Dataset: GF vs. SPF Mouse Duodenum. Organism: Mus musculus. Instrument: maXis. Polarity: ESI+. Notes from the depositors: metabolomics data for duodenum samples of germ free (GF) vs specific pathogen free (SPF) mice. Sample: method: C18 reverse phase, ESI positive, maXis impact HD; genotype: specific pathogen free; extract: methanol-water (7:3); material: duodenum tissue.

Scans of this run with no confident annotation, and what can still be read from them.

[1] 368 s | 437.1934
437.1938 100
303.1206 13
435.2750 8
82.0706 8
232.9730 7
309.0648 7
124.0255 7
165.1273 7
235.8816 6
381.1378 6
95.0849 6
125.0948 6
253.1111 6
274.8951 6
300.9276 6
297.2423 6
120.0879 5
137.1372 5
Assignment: Ion formula probably C24H30NaO6+. A better scan would help confirm this.

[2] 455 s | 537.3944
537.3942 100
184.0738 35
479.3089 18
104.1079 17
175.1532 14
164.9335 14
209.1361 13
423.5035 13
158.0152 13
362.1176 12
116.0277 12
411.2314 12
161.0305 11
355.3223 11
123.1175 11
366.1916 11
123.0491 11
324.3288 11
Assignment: Small ions: 123.1175 C9H15+.

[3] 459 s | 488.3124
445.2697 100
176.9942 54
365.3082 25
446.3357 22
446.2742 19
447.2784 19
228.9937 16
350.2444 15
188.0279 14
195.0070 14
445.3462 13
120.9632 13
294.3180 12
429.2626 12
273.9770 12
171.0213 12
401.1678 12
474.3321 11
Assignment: Composition C23H48NNaO6P+; not identified further. A better scan would help confirm this.

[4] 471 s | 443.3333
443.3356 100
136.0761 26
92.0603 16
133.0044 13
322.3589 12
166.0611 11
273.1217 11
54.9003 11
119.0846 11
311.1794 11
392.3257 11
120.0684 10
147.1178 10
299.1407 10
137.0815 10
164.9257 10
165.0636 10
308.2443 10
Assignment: Small ions: 136.0761 C8H10NO+. Often a marker: 136.0761 (tyrosine immonium); isomers are possible.

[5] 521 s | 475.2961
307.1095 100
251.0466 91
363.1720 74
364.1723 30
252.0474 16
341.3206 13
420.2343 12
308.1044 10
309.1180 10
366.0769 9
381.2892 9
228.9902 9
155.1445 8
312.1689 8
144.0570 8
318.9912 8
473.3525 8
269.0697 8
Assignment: Likely formula C28H43O4P ([M+H]+, ion C28H44O4P+). Likely class: Organic phosphoric acids and derivatives.
Chance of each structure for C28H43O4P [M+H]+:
0.39 CC(C)(C)CC(C)(C)c1ccc(OP(=O)(O)Oc2ccc(C(C)(C)CC(C)(C)C)cc2)cc1
0.15 bis(4-tert-butylphenyl) 2-ethylhexyl phosphate, CCCCC(CC)COP(=O)(Oc1ccc(C(C)(C)C)cc1)Oc1ccc(C(C)(C)C)cc1
0.04 2-hexyldecyl diphenyl phosphate, CCCCCCCCC(CCCCCC)COP(=O)(Oc1ccccc1)Oc1ccccc1
0.42 other
Fragment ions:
m/z 251.0466 C12H12O4P+
m/z 307.1095 C16H20O4P+
m/z 341.3206 C25H41+
m/z 363.1720 C20H28O4P+

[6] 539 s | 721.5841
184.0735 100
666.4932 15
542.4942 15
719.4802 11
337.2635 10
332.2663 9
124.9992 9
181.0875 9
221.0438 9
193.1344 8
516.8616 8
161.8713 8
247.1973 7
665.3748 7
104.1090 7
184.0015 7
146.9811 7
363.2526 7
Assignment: Likely formula C39H81N2O7P ([M+H]+, ion C39H82N2O7P+).
Fragment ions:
m/z 124.9992 C2H6O4P+
m/z 184.0015 C3H7NO6P+
m/z 184.0735 C5H15NO4P+
m/z 337.2635 C23H33N2+
m/z 363.2526 C22H35O4+
m/z 542.4942 C36H64NO2+

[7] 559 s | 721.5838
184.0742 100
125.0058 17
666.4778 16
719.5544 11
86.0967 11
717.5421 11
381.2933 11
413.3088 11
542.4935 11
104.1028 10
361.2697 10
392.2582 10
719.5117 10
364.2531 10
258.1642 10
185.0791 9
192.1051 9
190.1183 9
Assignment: Ion formula probably C39H82N2O7P+.
Fragment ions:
m/z 86.0967 C5H12N+
m/z 184.0742 C5H15NO4P+
m/z 542.4935 C36H64NO2+

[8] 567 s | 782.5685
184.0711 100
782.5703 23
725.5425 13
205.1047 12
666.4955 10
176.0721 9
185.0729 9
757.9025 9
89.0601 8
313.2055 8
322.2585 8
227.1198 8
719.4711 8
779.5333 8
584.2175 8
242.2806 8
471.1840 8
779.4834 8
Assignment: Ion formula probably C44H81NO8P+.

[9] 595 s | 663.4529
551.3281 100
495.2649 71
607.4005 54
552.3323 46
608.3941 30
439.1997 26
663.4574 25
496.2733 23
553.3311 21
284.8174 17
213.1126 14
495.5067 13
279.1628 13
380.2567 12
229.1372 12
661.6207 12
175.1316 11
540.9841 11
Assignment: Likely Tris(2,4-di-tert-butylphenyl)phosphate, CC(C)(C)c1ccc(OP(=O)(Oc2ccc(C(C)(C)C)cc2C(C)(C)C)Oc2ccc(C(C)(C)C)cc2C(C)(C)C)c(C(C)(C)C)c1 or a close isomer (C42H63O4P, [M+H]+).

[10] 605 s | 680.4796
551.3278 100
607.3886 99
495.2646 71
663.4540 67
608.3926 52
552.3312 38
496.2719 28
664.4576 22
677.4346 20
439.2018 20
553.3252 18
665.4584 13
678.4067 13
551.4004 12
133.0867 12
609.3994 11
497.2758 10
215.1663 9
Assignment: [M+NH4]+ of C42H63O4P, probably Tris(2,4-di-tert-butylphenyl)phosphate, CC(C)(C)c1ccc(OP(=O)(Oc2ccc(C(C)(C)C)cc2C(C)(C)C)Oc2ccc(C(C)(C)C)cc2C(C)(C)C)c(C(C)(C)C)c1. Likely class: Organic phosphoric acids and derivatives.
Chance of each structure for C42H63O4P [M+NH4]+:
0.79 Tris(2,4-di-tert-butylphenyl)phosphate, CC(C)(C)c1ccc(OP(=O)(Oc2ccc(C(C)(C)C)cc2C(C)(C)C)Oc2ccc(C(C)(C)C)cc2C(C)(C)C)c(C(C)(C)C)c1
0.21 other
Fragment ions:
m/z 439.2018 C26H32O4P+
m/z 495.2646 C30H40O4P+
m/z 496.2719 C30H41O4P+•
m/z 551.3278 C34H48O4P+
m/z 607.3886 C38H56O4P+ (loss of C4H11N)
m/z 663.4540 C42H64O4P+ (loss of NH3)

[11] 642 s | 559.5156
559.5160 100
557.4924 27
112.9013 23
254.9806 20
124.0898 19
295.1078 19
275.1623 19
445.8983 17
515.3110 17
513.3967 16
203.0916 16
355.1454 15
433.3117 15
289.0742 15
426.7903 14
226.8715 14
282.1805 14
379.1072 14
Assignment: Ion formula probably C34H68N2NaO2+. Another ion of the same compound would help confirm this. Some main peaks are unassigned, so the spectrum may be mixed.
